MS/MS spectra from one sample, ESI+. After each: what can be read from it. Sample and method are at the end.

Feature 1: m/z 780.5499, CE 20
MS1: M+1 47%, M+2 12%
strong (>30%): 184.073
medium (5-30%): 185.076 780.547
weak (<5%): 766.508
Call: C44H79NO8P+; most likely C44H78NO8P as [M+H]+. No structure assigned. Class: Glycerophospholipids. It comes off at 229 s.
Fragment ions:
  184.073 C5H15NO4P+
  780.547 precursor

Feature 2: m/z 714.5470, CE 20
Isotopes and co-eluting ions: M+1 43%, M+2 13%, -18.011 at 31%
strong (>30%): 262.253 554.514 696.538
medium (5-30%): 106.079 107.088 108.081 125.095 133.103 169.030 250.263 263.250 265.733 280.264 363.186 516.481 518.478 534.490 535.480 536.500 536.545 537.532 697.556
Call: Probably HexCer 34:2;O3, C40H75NO9, as [M+H]+. It comes off at 230 s.
Fragment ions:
  108.081 C7H10N+
  125.095 C8H13O+
  262.253 C18H32N+
  280.264 C18H34NO+
  516.481 C34H62NO2+
  534.490 C34H64NO3+
  536.500 C34H66NO3+
  536.545 C35H70NO2+
  554.514 C34H68NO4+
  696.538 C40H74NO8+ loss of H2O

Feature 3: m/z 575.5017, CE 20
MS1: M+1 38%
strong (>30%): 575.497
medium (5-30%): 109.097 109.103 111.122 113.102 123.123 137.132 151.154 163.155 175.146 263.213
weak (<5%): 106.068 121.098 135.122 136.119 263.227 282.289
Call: Tentative composition C37H67O4+. This scan alone may not settle the call. It comes off at 230 s.

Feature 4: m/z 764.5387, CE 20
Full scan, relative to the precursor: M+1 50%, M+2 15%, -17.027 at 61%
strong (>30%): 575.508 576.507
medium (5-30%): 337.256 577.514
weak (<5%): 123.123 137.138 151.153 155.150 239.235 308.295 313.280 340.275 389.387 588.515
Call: Tentative composition C40H79NO10P+. Class: Glycerophospholipids. It comes off at 230 s.
Fragment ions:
  575.508 C37H67O4+
  576.507 C33H71NO4P+

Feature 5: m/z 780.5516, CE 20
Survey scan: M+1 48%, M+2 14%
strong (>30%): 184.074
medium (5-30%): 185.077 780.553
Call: Probably PC 36:5, C44H78NO8P, as [M+H]+. This scan alone may not settle the call. It comes off at 231 s.

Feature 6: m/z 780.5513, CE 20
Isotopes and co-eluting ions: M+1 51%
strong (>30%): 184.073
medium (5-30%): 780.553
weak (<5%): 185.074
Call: C44H79NO8P+; most likely C44H78NO8P as [M+H]+. No structure assigned. Class: Glycerophospholipids. It comes off at 232 s.
Fragment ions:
  184.073 C5H15NO4P+
  780.553 precursor

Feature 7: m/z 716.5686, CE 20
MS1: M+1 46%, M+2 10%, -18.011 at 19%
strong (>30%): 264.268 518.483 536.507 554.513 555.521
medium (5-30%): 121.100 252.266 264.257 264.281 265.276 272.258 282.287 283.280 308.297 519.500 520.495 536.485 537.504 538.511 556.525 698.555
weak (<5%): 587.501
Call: Tentative composition C40H78NO9+. This scan alone may not settle the call. It comes off at 235 s.
Fragment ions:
  121.100 C9H13+
  252.266 C17H34N+
  264.268 C18H34N+
  272.258 C16H34NO2+
  308.297 C20H38NO+
  536.485 C37H62NO+
  536.507 C34H66NO3+
  537.504 C38H65O+
  554.513 C34H68NO4+
  587.501 C38H67O4+
  698.555 C40H76NO8+ loss of H2O

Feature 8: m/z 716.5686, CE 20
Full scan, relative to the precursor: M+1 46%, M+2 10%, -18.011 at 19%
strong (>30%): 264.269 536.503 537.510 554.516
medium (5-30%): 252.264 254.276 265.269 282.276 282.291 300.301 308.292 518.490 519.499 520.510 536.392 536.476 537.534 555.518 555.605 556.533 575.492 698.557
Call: C40H78NO9+; most likely C40H77NO9 as [M+H]+. No structure assigned. This scan alone may not settle the call. It comes off at 235 s.
Fragment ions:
  264.269 C18H34N+
  282.276 C18H36NO+
  308.292 C20H38NO+
  518.490 C34H64NO2+
  520.510 C34H66NO2+
  536.503 C34H66NO3+
  537.534 C39H69+
  554.516 C34H68NO4+
  556.533 C34H70NO4+
  575.492 C33H67O7+
  698.557 C40H76NO8+ loss of H2O

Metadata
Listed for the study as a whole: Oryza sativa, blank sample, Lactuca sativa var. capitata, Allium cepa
Mass spectrometer: Waters Xevo G2 Q-Tof
Sample metadata: organism: Allium cepa; tissue: bulb
Data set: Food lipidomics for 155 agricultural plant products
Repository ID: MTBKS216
